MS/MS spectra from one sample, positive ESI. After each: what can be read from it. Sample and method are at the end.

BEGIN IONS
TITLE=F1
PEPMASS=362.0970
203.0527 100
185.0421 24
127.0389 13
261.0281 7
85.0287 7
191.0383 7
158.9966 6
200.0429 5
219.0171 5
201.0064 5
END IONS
Fragments with one fitting formula: 127.0389 C6H7O3+, 85.0287 C4H5O2+. Retention 19 s.

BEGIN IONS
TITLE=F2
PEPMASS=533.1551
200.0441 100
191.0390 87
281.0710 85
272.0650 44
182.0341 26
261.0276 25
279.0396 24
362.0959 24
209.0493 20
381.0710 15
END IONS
Losses from the precursor: C12H20O10 to 209.0493. Retention 20 s.

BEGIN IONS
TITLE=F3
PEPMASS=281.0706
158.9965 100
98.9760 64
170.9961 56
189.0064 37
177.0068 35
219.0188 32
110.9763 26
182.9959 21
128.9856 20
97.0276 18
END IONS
Unassigned. Retention 21 s.

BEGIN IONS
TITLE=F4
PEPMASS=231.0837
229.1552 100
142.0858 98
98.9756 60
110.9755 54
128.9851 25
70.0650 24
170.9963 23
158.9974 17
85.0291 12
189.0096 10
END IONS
Fragments with one fitting formula: 70.0650 C4H8N+. Possible markers: 70.0650 (proline immonium). Retention 24 s.

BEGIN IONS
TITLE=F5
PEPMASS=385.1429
237.0588 100 C12H13O3S+
181.0862 69 C10H13O3+
194.0372 38
225.0579 28 C11H13O3S+
238.0608 19
222.1125 12 C12H16NO3+
196.0532 11
221.1065 10 C15H13N2+
191.0929 10
206.0860 9
END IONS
Ion formula probably C17H25N2O6S+. This scan alone may not settle the call. (p = 0.71). Retention 171 s.

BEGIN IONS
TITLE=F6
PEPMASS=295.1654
175.0384 100
207.0645 86 C11H11O4+
147.0443 37 C9H7O2+
119.0484 34 C8H7O+
176.0434 9
91.0547 7 C7H7+
208.0665 7
179.0703 6 C10H11O3+
157.0411 3
148.0459 3
END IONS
Composition C15H23N2O4+; not identified further. (p = 0.99). Retention 187 s.

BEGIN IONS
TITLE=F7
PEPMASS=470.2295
308.1963 100 C16H26N3O3+
220.0966 95 C12H14NO3+
163.0384 94 C9H7O3+
291.1708 43 C16H23N2O3+
309.1981 19
470.2299 17 C25H32N3O6+ (precursor)
237.1227 15 C12H17N2O3+
221.1004 14
164.0407 8
292.1731 8
END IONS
Tentatively NCCCN(CCCCNC(=O)C=Cc1ccc(O)c(O)c1)C(=O)C=Cc1ccc(O)c(O)c1 or a related isomer (C25H31N3O6, [M+H]+). (p = 0.52). Retention 209 s.
Candidates for C25H31N3O6 [M+H]+, with the chance of each: Di-caffeoyl-spermidine, O=C(C=Cc1ccc(O)c(O)c1)NCCCCNCCCNC(=O)C=Cc1ccc(O)c(O)c1 (0.30); NCCCCN(CCCNC(=O)C=Cc1ccc(O)c(O)c1)C(=O)C=Cc1ccc(O)c(O)c1 (0.11); NCCCN(CCCCNC(=O)C=Cc1ccc(O)c(O)c1)C(=O)C=Cc1ccc(O)c(O)c1 (0.06); none of these (0.53)

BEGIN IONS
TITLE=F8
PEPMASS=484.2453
481.2633 100
177.0546 58 C10H9O3+
220.0948 38
482.2636 35
308.1987 27 C18H28O4+•
234.1147 21 C16H14N2+•
291.1724 19 C19H21N3+•
145.0297 19
322.2143 18 C19H30O4+•
484.2458 17 C26H34N3O6+ (precursor)
END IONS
Likely formula C26H33N3O6 ([M+H]+, ion C26H34N3O6+). (p = 0.91). Retention 222 s.
Candidates for C26H33N3O6 [M+H]+, with the chance of each: COc1cc(C=CC(=O)NCCCNCCCCNC(=O)C=Cc2ccc(O)c(O)c2)ccc1O (in silico) (0.15); Caffeoyl,feruloyl-spermidine, COc1cc(C=CC(=O)NCCCCNCCCNC(=O)C=Cc2ccc(O)c(O)c2)ccc1O (0.14); none of these (0.71)

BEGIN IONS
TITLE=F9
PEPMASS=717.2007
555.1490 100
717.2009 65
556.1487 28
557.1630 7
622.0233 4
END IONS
Tentatively helonioside A, COc1cc(C=CC(=O)OCC2OC(CO)(OC3OC(CO)C(O)C(O)C3O)C(OC(=O)C=Cc3ccc(O)c(OC)c3)C2O)ccc1O or a related isomer (C32H38O17, [M+Na]+). (p = 0.62). Retention 243 s.

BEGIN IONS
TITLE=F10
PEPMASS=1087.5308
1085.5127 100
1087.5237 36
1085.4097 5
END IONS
Ion formula probably C51H84NaO23+. Retention 268 s.

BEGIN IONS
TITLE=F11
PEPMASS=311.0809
156.0766 100 C6H10N3O2+ from *Nc1cc(OC)nc(OC)n1
108.0444 45 C6H6NO+
156.0111 38 C6H6NO2S+ from *S(=O)(=O)c1ccc(N)cc1
92.0495 23 C6H6N+ from *c1ccc(N)cc1
311.0804 15 C12H15N4O4S+ (precursor)
154.0611 13 C6H8N3O2+ from *Nc1cc(OC)nc(OC)n1
245.1029 11 C12H13N4O2+
173.0580 10
218.0230 9 C6H8N3O4S+ from *S(=O)(=O)Nc1cc(OC)nc(OC)n1
155.0682 7
END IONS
[M+H]+ of C12H14N4O4S, probably Sulfadimethoxine, COc1cc(NS(=O)(=O)c2ccc(N)cc2)nc(OC)n1. (p = 0.79). Retention 271 s.
Candidates for C12H14N4O4S [M+H]+, with the chance of each: Sulfadimethoxine, COc1cc(NS(=O)(=O)c2ccc(N)cc2)nc(OC)n1 (0.79); sulphamoprine, COc1cc(OC)nc(NS(=O)(=O)c2ccc(N)cc2)n1 (0.09); Sulfadoxine, COc1ncnc(NS(=O)(=O)c2ccc(N)cc2)c1OC (0.05); none of these (0.07)

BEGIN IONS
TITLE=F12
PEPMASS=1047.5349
431.3155 100 C27H43O4+
287.1999 35 C19H27O2+
432.3206 33
129.0542 29 C6H9O3+
147.0643 24 C6H11O4+
167.1086 22
739.4199 21
593.3688 20 C33H53O9+
1047.5419 15 C51H83O22+ (precursor)
885.4769 15
END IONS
Tentatively CC1=C(CCC(CO)COC2OC(CO)C(O)C(O)C2O)OC2CC3C4CC=C5CC(OC6OC(CO)C(OC7OC(C)C(O)C(O)C7O)C(O)C6OC6OC(C)C(O)C(O)C6O)CCC5(C)C4CCC3(C)C12 or a related isomer (C51H82O22, [M+H]+). (p = 0.50). Retention 273 s.
Candidates for C51H82O22 [M+H]+, with the chance of each: CC1=C(CCC(CO)COC2OC(CO)C(O)C(O)C2O)OC2CC3C4CC=C5CC(OC6OC(CO)C(OC7OC(C)C(O)C(O)C7O)C(O)C6OC6OC(C)C(O)C(O)C6O)CCC5(C)C4CCC3(C)C12 (0.10); Aculeatiside A, CC1OC(OC2C(CO)OC(OC3CCC4(C)C(=CCC5C4CCC4(C)C5CC5OC6(CCC(C)(COC7OC(CO)C(O)C(O)C7O)O6)C(C)C54)C3)C(OC3OC(C)C(O)C(O)C3O)C2O)C(O)C(O)C1O (0.08); CC(CCC(=O)C(C)C1C(=O)CC2C3CC=C4CC(OC5OC(CO)C(OC6OC(C)C(O)C(O)C6O)C(O)C5OC5OC(C)C(O)C(O)C5O)CCC4(C)C3CCC21C)COC1OC(CO)C(O)C(O)C1O (0.07); CC1OC(OC2C(O)C(OC3CCC4(C)C(=CCC5C4CCC4(C)C5CC5OC6(CCC(CO)CO6)C(C)C54)C3)OC(CO)C2OC2OC(C)C(O)C(O)C2OC2OC(CO)C(O)C(O)C2O)C(O)C(O)C1O (0.03); none of these (0.72)

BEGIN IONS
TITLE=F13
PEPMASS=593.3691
271.2060 100 C19H27O+
413.3058 38 C27H41O3+
431.3144 31 C27H43O4+
253.1953 30 C19H25+
272.2092 26
355.2637 18 C24H35O2+
414.3090 12
432.3219 11 C27H44O4+•
254.1983 10
356.2599 4
END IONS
Tentatively CC1C2C(CC3C4CC=C5CC(O)CCC5(C)C4CCC32C)OC12CCC(C)(COC1OC(CO)C(O)C(O)C1O)O2 or a related isomer (C33H52O9, [M+H]+). (p = 0.50). Retention 296 s.

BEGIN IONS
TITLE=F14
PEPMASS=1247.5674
1247.5669 100 C57H92NaO28+ (precursor)
1085.5105 34 C51H82NaO23+
431.3137 19
593.3681 9
413.2996 9
1086.5155 9
253.1949 8 C19H25+
1087.4957 7
309.1188 6 C12H21O9+
129.0512 6 C4H10NaO3+
END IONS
Ion formula probably C57H92NaO28+. (p = 0.86). Retention 298 s.

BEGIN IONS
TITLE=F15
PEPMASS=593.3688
271.2057 100 C19H27O+
413.3051 42 C27H41O3+
253.1951 35 C19H25+
431.3151 27 C27H43O4+
272.2089 24
355.2636 13 C24H35O2+
414.3080 12
432.3201 9
254.1988 7
157.1006 6 C12H13+
END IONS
Tentatively CC1C2C(CC3C4CC=C5CC(O)CCC5(C)C4CCC32C)OC12CCC(C)(COC1OC(CO)C(O)C(O)C1O)O2 or a related isomer (C33H52O9, [M+H]+). (p = 0.50). Retention 298 s.

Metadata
Source given for the study: food metagenome
Instrument: maXis
Preparation in this study: Ethanol extraction; C18 reversed-phase UPLC with Bruker maXis Impact QTOF mass spectrometry.
Material: food
Extract: ethanol
Method: C18 RP-UPLC, Bruker maXis Impact QTOF
Dataset: ONR - Human Diet - QTOF
